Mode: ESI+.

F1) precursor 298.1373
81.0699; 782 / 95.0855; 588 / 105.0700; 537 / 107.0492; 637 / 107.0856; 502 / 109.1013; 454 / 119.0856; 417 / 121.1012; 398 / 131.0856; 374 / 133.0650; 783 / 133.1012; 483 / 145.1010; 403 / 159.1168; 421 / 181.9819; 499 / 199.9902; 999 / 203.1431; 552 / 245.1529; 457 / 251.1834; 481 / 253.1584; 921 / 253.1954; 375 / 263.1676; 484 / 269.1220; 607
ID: Low-mass fragments fit 159.1168 C12H15+, 145.1010 C11H13+, 133.1012 C10H13+, 131.0856 C10H11+, 119.0856 C9H11+, 107.0856 C8H11+, 105.0700 C8H9+, 95.0855 C7H11+, 81.0699 C6H9+. RT 3.2 min.

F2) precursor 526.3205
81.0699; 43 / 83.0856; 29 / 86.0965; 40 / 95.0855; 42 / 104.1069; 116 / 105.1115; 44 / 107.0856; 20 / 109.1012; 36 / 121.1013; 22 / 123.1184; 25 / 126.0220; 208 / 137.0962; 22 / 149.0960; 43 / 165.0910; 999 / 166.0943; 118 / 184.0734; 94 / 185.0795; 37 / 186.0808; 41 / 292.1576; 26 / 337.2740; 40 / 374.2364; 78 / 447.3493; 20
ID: Ion C28H48NO6S+, likely [M+H]+ of C28H47NO6S; structure open. Class: Prenol lipids. RT 5.3 min.
Chance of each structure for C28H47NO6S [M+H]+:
Cc1c(C)c2c(c(C)c1O)CCC(C)(CCCC(C)CCCC(C)CCC(=O)NCCS(=O)(=O)O)O2 (in silico) (15%)
not listed (85%)
Annotated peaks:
81.0699 C6H9+
86.0965 C5H12N+
95.0855 C7H11+
104.1069 C5H14NO+
126.0220 C2H8NO3S+
149.0960 C10H13O+
165.0910 C10H13O2+
374.2364 C19H36NO4S+

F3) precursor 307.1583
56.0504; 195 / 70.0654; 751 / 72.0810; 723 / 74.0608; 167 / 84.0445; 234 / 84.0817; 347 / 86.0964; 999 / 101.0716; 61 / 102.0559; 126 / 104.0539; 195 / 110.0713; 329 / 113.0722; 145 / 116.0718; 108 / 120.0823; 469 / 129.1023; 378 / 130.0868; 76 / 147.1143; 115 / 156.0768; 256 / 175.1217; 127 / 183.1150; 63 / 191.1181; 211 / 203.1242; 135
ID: Low-mass fragments fit 102.0559 C4H8NO2+, 101.0716 C4H9N2O+, 86.0964 C5H12N+, 84.0817 C5H10N+, 84.0445 C4H6NO+, 74.0608 C3H8NO+, 72.0810 C4H10N+, 70.0654 C4H8N+, 56.0504 C3H6N+. Commonly read as 86.0964 (leucine or isoleucine immonium), 84.0817 (lysine or pipecolate immonium), 84.0445 (glutamate or glutamine fragment), though other structures fit. RT 1.5 min.

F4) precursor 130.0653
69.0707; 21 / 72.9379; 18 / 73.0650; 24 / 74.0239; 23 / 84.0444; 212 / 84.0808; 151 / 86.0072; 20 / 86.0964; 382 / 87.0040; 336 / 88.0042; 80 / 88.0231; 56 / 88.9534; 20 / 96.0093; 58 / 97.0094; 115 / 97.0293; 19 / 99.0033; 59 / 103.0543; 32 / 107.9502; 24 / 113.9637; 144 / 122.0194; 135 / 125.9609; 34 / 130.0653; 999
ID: Ion formula probably C9H8N+. This spectrum alone may not be enough to confirm it. Some main peaks are unassigned, so the spectrum may be mixed. RT 2.9 min.

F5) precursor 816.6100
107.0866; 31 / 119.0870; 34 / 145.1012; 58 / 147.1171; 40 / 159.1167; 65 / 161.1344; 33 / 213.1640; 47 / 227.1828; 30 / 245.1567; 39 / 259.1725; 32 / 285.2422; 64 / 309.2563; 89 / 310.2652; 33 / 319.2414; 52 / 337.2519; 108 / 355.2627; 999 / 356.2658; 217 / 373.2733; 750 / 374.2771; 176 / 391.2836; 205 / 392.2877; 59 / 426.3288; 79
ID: Low-mass fragments fit 159.1167 C12H15+, 145.1012 C11H13+. RT 4.9 min.

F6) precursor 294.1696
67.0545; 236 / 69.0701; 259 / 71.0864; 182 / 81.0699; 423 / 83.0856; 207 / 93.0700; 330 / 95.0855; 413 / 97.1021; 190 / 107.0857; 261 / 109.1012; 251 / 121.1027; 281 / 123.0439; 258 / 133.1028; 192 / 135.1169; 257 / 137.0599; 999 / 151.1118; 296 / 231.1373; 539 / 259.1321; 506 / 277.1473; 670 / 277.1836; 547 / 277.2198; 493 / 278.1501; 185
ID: Ion formula probably C16H24NO4+. RT 4.5 min.
Annotated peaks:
67.0545 C5H7+
69.0701 C5H9+
71.0864 C5H11+
81.0699 C6H9+
83.0856 C6H11+
93.0700 C7H9+
95.0855 C7H11+
97.1021 C7H13+
107.0857 C8H11+
109.1012 C8H13+
123.0439 C7H7O2+
135.1169 C10H15+
137.0599 C8H9O2+
151.1118 C10H15O+
231.1373 C15H19O2+ loss of CH5NO2
259.1321 C16H19O3+ loss of H2O + NH3

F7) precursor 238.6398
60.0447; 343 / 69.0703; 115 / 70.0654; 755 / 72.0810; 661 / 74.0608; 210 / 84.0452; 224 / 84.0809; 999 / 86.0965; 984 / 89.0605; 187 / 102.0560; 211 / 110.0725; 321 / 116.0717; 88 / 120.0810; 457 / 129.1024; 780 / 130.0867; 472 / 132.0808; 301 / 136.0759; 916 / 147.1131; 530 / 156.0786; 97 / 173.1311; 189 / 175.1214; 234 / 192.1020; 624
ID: Unknown. RT 1.0 min.

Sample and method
Organism or sample type: Mus musculus
MS platform: Q-Exactive
Preparation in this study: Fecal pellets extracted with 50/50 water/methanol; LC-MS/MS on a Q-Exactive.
Genotype: LDLR knockout
Setting: In chamber
Time: collection 4
Treatment: intermittent hypoxia (IHH)
Cage: 9
Latitude and longitude as deposited: 32.84 N, 117.26 W
Material: feces
Medium: high-fat diet
Extract: 50/50 water/methanol
Dose: 4 weeks
Project: Mouse Fecal Metabolites
Repository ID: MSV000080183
